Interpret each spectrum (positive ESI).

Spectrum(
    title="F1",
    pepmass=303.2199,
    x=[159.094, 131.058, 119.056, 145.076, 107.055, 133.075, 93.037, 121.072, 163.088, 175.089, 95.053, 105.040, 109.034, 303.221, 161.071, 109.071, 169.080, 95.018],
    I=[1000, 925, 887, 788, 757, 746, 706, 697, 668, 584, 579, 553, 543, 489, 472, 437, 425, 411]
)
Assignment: Small ions: 145.076 C9H9N2+. Retention time: 2 s.

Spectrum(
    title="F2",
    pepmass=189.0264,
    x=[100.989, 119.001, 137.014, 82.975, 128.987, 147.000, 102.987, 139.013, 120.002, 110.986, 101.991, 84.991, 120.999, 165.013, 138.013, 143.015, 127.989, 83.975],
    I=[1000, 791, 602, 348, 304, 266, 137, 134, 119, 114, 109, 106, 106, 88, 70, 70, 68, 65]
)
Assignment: Reads as inorganic or metal-containing ion. A better scan would help confirm this. Estimated probability 0.78. Retention time: 12 s.

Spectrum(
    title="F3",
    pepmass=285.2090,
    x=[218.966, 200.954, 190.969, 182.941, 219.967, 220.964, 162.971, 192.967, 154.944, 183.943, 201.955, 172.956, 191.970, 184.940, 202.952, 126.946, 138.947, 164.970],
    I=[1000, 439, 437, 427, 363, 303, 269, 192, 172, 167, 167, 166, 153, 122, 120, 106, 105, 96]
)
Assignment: Reads as inorganic or metal-containing ion. Estimated probability 0.80. Retention time: 13 s.

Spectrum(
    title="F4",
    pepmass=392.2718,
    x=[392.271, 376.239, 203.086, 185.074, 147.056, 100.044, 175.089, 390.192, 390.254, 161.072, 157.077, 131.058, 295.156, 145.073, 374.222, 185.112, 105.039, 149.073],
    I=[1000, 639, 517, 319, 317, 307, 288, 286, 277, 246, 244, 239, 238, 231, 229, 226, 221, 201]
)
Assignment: Unassigned. Retention time: 21 s.

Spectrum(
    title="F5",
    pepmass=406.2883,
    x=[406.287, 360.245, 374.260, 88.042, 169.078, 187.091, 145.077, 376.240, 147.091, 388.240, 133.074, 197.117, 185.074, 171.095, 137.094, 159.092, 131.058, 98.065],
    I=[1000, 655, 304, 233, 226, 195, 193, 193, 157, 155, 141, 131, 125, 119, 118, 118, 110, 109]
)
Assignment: Neutral losses: C2H6O to 360.245. Retention time: 24 s.

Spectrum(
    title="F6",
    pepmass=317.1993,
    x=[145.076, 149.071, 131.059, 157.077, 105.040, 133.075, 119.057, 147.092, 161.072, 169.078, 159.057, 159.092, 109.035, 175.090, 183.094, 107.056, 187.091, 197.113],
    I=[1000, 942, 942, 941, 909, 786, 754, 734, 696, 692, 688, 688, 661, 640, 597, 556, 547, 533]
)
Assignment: Small ions: 145.076 C9H9N2+. Retention time: 26 s.

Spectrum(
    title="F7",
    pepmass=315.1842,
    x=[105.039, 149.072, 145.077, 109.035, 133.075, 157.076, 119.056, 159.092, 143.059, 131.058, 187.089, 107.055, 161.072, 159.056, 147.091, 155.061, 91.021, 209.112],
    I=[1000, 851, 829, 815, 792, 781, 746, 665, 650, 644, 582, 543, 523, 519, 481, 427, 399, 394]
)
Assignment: Small ions: 157.076 C10H9N2+. Retention time: 27 s.

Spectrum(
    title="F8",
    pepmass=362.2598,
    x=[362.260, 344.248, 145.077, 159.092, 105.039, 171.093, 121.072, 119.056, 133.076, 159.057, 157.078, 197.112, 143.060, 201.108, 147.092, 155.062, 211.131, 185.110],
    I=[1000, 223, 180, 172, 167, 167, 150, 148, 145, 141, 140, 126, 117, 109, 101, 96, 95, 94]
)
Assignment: Neutral losses: H2O to 344.248. Small ions: 143.060 C9H7N2+, 133.076 C8H9N2+. Retention time: 36 s.

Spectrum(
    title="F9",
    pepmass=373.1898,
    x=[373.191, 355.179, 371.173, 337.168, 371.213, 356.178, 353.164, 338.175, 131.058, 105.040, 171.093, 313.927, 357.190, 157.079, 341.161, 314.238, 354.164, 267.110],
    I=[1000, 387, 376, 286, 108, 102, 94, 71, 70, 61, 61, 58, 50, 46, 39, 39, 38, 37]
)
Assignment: Neutral losses: H2O to 355.179, 2 H2O to 337.168. Retention time: 51 s.

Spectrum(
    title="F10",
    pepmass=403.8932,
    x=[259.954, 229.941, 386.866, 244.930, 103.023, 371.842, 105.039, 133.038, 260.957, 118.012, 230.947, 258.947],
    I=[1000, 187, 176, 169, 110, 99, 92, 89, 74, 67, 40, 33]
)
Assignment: Reads as inorganic or metal-containing ion. Estimated probability 0.80. Retention time: 52 s.

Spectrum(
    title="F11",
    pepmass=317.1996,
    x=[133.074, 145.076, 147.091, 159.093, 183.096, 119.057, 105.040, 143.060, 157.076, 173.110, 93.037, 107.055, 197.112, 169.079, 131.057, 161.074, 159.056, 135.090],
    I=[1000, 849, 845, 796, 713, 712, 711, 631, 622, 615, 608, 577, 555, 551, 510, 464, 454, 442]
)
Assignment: Small ions: 157.076 C10H9N2+, 145.076 C9H9N2+, 143.060 C9H7N2+. Retention time: 54 s.

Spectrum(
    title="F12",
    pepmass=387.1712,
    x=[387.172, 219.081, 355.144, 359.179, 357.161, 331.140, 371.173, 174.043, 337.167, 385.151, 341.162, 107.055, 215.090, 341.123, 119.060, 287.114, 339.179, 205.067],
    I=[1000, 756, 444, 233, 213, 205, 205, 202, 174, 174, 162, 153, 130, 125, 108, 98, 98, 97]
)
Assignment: Neutral losses: CH2O to 357.161, CH4O to 355.144. Tentative composition C24H23N2O3+. A better scan would help confirm this. Retention time: 54 s.

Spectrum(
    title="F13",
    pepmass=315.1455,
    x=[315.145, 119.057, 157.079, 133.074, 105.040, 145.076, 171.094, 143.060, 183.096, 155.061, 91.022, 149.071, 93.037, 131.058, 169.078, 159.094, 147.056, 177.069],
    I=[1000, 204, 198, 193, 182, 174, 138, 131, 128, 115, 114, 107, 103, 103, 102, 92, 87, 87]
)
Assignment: Small ions: 145.076 C9H9N2+. Retention time: 62 s.

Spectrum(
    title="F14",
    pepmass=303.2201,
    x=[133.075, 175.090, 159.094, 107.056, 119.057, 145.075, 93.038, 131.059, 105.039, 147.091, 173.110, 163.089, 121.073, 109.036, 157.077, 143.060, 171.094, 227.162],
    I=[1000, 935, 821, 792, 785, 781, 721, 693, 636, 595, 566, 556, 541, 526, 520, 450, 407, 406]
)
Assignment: Small ions: 157.077 C10H9N2+. Retention time: 72 s.

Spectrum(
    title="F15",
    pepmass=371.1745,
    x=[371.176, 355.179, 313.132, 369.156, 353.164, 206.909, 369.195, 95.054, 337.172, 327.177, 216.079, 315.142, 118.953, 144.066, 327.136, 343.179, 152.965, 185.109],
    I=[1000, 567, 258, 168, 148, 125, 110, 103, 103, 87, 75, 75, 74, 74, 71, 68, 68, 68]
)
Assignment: Neutral losses: H2O to 353.164, CO to 343.179. Small ions: 144.066 C6H10NO3+. Retention time: 85 s.

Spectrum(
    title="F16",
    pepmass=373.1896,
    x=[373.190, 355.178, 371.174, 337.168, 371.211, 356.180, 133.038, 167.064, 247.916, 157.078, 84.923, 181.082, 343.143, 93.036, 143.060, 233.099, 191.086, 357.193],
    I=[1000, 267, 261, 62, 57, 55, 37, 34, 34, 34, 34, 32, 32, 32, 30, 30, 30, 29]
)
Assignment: Neutral losses: H2O to 355.178, 2 H2O to 337.168. Small ions: 143.060 C9H7N2+. Tentative formulas, best first: C17H30N2O5P+, score 0.14. Retention time: 88 s.

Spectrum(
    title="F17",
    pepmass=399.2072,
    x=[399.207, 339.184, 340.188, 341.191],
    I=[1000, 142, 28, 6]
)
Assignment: Tentative composition C26H27N2O2+. A better scan would help confirm this. Retention time: 93 s.

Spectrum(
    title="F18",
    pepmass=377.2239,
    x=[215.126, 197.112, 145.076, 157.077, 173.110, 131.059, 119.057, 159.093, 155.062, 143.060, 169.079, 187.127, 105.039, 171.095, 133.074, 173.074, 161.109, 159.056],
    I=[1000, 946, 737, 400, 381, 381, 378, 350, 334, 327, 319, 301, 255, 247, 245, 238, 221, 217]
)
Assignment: Small ions: 145.076 C9H9N2+, 143.060 C9H7N2+. Retention time: 93 s.

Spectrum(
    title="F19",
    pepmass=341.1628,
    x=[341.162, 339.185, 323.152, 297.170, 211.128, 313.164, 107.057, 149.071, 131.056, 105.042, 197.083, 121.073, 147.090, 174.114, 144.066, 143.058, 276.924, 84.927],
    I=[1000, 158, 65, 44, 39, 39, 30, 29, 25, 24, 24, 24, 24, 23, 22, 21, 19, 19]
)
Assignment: Neutral losses: H2O to 323.152. Retention time: 96 s.

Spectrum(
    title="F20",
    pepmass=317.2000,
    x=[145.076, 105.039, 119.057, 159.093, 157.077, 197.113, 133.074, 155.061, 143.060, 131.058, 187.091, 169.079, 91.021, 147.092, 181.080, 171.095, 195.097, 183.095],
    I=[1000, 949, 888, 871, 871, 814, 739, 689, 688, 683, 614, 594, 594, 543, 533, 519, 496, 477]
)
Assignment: Small ions: 145.076 C9H9N2+, 143.060 C9H7N2+. Retention time: 98 s.

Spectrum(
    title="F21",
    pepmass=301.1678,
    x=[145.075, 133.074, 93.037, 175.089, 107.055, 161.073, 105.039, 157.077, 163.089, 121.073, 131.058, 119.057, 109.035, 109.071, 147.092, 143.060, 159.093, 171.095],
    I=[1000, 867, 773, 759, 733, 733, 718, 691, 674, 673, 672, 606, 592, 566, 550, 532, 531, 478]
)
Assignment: Small ions: 145.075 C9H9N2+, 143.060 C9H7N2+. Retention time: 98 s.

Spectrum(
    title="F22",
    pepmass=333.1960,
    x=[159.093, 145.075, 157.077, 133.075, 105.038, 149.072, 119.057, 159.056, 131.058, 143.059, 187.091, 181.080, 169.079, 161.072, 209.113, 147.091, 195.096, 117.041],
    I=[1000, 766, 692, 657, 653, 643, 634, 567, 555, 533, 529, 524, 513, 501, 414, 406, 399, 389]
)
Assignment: Small ions: 145.075 C9H9N2+. Retention time: 100 s.

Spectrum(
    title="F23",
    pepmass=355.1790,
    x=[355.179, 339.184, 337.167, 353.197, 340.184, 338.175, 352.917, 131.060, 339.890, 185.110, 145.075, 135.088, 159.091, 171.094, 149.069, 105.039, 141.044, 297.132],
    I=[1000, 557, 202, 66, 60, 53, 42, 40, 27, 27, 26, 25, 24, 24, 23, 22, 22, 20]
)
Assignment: Neutral losses: H2O to 337.167. Small ions: 131.060 C8H7N2+. Tentative formulas, best first: C17H28N2O4P+, score 0.71; C18H28ClN2O3+, score 0.16. Top candidate: [M+H]+ of C17H27N2O4P. Retention time: 101 s.

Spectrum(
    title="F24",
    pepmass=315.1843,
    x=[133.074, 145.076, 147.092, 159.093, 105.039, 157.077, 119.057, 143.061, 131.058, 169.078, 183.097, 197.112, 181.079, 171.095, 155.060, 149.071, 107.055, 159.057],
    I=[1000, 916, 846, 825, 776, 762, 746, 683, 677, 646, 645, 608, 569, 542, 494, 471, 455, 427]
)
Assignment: Small ions: 145.076 C9H9N2+, 143.061 C9H7N2+. Retention time: 101 s.

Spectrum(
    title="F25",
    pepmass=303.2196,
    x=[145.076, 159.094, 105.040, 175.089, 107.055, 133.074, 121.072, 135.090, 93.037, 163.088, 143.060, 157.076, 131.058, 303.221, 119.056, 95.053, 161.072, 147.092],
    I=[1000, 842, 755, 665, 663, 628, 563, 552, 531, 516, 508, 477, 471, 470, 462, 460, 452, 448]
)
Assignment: Not annotated. Retention time: 111 s.

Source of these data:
Sample origin: Sarcophyton glaucum
Mass spectrometer: maXis
Extract: dichloromethane-methanol (1:1)
Latitude and longitude as deposited: 7.27 N, 134.53 E
Method: C18 reverse phase, ESI positive, maXis
Genotype: clade F
Material: soft coral tissue, dried
Data set: Sarcophyton coral samples from Palau
